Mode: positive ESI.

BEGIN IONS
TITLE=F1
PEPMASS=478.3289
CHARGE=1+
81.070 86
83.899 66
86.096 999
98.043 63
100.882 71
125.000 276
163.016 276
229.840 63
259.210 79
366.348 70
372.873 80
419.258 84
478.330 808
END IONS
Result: Ion formula probably C24H49NO6P+. Likely class: Glycerophospholipids. Retention 488 s.
Peaks:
81.070 C6H9+
86.096 C5H12N+
125.000 C2H6O4P+
163.016 C5H8O4P+
478.330 C24H49NO6P+ precursor

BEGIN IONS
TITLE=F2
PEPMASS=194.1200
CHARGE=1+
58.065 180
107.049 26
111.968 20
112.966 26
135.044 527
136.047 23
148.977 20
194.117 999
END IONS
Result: C11H16NO2+; most likely C11H15NO2 as [M+H]+. No structure assigned. Retention 488 s.
Possible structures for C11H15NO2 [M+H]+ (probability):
Butyl 4-aminobenzoate, CCCCOC(=O)c1ccc(N)cc1 (36%)
pentyl pyridine-4-carboxylate, CCCCCOC(=O)c1ccncc1 (4%)
other (60%)
Peaks:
58.065 C3H8N+
107.049 C7H7O+ loss of C4H9NO
135.044 C8H7O2+ loss of C3H9N
194.117 C11H16NO2+ precursor

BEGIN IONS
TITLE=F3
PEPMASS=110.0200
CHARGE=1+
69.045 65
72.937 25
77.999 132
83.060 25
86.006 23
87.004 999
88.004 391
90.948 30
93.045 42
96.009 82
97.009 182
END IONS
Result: Likely magnesium adduct ion: MgC2H4N3O+. A better scan would help confirm this. Retention 490 s.

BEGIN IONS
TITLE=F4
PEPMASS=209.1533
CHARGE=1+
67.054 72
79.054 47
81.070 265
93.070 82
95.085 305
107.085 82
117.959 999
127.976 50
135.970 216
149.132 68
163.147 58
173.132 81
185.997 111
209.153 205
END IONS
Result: Ion formula probably C13H21O2+. Some main peaks are unassigned, so the spectrum may be mixed. Retention 490 s.

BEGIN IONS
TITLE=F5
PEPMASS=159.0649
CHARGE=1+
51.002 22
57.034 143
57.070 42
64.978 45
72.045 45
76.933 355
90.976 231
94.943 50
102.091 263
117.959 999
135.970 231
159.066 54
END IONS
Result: Reads as inorganic or metal-containing ion. A better scan would help confirm this. Retention 492 s.

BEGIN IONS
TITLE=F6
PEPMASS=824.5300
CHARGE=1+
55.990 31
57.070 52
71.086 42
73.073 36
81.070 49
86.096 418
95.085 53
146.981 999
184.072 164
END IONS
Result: Ion formula probably C45H77NO10P+. What was isolated is the M+2 isotope of that ion. Retention 492 s.

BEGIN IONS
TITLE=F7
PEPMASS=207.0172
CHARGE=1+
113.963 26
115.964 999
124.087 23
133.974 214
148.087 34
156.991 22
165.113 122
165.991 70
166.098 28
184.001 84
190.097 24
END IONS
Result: Reads as inorganic or metal-containing ion. A better scan would help confirm this. Retention 496 s.

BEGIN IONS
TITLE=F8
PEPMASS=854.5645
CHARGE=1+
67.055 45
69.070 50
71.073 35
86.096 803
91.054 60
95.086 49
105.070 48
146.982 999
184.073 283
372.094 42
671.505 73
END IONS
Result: A weak lead: PC 40:7, C48H82NO8P, [M+Na]+. Retention 499 s.
Peaks:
67.055 C5H7+
69.070 C5H9+
86.096 C5H12N+
91.054 C7H7+
95.086 C7H11+
105.070 C8H9+
146.982 C2H5NaO4P+
671.505 C45H67O4+

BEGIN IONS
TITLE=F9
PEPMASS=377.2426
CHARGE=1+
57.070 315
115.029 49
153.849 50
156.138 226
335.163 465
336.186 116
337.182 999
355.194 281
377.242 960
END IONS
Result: Ion formula probably C21H33N2O4+. A better scan would help confirm this. Some main peaks are unassigned, so the spectrum may be mixed. Retention 500 s.

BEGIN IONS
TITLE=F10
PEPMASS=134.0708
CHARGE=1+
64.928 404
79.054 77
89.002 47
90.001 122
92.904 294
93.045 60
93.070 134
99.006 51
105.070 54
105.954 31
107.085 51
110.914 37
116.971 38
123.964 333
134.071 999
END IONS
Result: Reads as inorganic or metal-containing ion. A better scan would help confirm this. Retention 500 s.

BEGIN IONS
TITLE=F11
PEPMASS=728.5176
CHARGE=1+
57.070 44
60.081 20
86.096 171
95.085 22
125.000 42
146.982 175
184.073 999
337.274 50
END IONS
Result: Ion formula probably C38H76NNaO8P+. Likely class: Glycerophospholipids. Retention 501 s.
Peaks:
57.070 C4H9+
86.096 C5H12N+
146.982 C2H5NaO4P+
337.274 C21H37O3+

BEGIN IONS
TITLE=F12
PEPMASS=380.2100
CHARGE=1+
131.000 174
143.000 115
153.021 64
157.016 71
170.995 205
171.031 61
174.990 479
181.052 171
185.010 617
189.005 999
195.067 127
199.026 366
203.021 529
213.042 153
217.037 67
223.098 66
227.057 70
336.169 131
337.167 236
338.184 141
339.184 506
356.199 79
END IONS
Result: Reads as metal adduct ion. Retention 501 s.

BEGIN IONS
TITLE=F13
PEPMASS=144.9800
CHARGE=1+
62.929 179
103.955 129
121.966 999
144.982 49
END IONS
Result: Reads as inorganic or metal-containing ion. A better scan would help confirm this. Retention 502 s.

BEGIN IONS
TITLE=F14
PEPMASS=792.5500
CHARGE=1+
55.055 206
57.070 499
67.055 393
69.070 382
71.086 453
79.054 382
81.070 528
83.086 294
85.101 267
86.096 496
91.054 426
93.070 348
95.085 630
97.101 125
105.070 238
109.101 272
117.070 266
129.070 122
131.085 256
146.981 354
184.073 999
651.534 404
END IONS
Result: Ion formula probably C45H79NO8P+. Retention 502 s.
Peaks:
55.055 C4H7+
57.070 C4H9+
67.055 C5H7+
69.070 C5H9+
71.086 C5H11+
79.054 C6H7+
81.070 C6H9+
83.086 C6H11+
85.101 C6H13+
86.096 C5H12N+
91.054 C7H7+
93.070 C7H9+
95.085 C7H11+
97.101 C7H13+
105.070 C8H9+
109.101 C8H13+
117.070 C9H9+
129.070 C10H9+
131.085 C10H11+
184.073 C5H15NO4P+
651.534 C43H71O4+

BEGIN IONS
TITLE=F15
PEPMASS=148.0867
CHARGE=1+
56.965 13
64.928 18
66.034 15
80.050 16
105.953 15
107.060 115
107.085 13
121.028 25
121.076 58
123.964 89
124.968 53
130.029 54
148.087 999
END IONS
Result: Ion formula probably C8H10N3+. Retention 503 s.

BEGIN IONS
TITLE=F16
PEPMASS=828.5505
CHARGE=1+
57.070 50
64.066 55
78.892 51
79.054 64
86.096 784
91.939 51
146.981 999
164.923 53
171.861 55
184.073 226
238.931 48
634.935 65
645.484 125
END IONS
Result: Likely the lipid PC 38:6 (C46H80NO8P, [M+Na]+). Retention 503 s.
Peaks:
57.070 C4H9+
79.054 C6H7+
86.096 C5H12N+
146.981 C2H5NaO4P+

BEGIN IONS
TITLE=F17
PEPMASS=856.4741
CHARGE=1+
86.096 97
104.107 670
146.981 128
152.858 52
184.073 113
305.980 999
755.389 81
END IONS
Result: Low-mass fragments fit 104.107 C5H14NO+, 86.096 C5H12N+. Possible markers: 104.107 (choline). Formula: undetermined. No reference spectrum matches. Retention 504 s.

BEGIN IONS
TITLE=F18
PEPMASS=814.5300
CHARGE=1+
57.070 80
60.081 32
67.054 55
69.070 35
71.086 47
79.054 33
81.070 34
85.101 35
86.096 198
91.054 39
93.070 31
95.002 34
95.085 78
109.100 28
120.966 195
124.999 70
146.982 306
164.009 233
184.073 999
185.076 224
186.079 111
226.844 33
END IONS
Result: Ion formula probably C45H78NNaO8P+. This ion alone may not settle the call. Retention 505 s.
Peaks:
57.070 C4H9+
67.054 C5H7+
71.086 C5H11+
86.096 C5H12N+
95.085 C7H11+
146.982 C2H5NaO4P+
164.009 C2H8NNaO4P+

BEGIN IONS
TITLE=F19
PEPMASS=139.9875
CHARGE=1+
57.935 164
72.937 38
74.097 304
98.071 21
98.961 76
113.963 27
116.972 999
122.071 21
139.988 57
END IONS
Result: Likely nickel adduct ion: NiC4H6N2+. Retention 505 s.

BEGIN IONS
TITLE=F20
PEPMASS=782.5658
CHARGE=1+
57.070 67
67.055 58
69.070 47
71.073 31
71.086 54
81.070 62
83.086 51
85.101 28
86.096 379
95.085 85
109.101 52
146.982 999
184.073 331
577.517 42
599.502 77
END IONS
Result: C42H82NNaO8P+; most likely C42H82NO8P as [M+Na]+. No structure assigned. Likely class: Glycerophospholipids. Retention 508 s.
Peaks:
57.070 C4H9+
67.055 C5H7+
69.070 C5H9+
71.086 C5H11+
81.070 C6H9+
83.086 C6H11+
86.096 C5H12N+
95.085 C7H11+
109.101 C8H13+
146.982 C2H5NaO4P+

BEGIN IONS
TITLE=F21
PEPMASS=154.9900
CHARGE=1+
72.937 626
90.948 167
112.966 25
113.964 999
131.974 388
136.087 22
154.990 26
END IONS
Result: Reads as inorganic or metal-containing ion. Retention 508 s.

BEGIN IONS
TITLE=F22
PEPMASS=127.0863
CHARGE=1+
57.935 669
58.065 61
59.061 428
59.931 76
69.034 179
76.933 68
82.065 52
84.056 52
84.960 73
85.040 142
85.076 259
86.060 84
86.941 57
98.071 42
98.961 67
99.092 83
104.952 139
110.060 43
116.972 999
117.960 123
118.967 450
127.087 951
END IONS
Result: C6H11N2O+; most likely C6H10N2O as [M+H]+. No structure assigned. Retention 509 s.

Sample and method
Species: Mus musculus
Acquired on: Q Exactive
Preparation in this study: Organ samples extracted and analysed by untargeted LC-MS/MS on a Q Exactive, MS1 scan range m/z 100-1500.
Material: brain
Sex: female
Dataset: ABX 3D Mouse Plates 22-28
